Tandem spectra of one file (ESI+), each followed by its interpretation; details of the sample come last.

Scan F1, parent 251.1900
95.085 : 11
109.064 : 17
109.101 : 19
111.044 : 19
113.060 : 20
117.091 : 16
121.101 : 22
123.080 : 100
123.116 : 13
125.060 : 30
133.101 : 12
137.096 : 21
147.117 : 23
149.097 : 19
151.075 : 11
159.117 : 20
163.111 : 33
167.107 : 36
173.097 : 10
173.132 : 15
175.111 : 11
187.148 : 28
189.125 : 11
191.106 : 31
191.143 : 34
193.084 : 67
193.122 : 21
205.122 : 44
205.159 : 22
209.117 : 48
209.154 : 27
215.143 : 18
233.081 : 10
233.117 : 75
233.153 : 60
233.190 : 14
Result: No confident formula. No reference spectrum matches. Retention time: 3.0 min.

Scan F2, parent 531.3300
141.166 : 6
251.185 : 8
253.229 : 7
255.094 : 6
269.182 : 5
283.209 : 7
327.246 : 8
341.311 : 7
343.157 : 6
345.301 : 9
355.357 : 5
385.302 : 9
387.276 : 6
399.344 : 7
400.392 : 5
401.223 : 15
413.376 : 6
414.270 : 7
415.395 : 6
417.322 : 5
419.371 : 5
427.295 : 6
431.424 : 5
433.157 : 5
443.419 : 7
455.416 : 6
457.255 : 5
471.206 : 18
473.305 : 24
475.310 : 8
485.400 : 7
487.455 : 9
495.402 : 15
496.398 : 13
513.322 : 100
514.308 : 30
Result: Tentative composition C31H47O7+. Retention time: 11.8 min.

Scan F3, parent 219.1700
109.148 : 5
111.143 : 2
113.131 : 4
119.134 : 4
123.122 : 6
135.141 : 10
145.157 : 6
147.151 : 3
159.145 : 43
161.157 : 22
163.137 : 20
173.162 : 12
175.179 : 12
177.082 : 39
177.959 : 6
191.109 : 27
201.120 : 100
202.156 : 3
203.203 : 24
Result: Tentative composition C10H23N2O3+. Much of the strong signal is not assigned to this ion. Retention time: 14.9 min.

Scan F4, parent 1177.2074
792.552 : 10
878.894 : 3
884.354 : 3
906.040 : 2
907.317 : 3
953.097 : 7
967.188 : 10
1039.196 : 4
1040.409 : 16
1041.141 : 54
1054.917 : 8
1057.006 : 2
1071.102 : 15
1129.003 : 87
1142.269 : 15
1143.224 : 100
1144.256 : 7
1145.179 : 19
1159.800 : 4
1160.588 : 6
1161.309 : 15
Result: Losses from the precursor: CH4O to 1145.179, H2S to 1143.224. No confident formula. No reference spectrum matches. Retention time: 22.8 min.

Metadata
MS platform: LTQ Velos ETD
Sample: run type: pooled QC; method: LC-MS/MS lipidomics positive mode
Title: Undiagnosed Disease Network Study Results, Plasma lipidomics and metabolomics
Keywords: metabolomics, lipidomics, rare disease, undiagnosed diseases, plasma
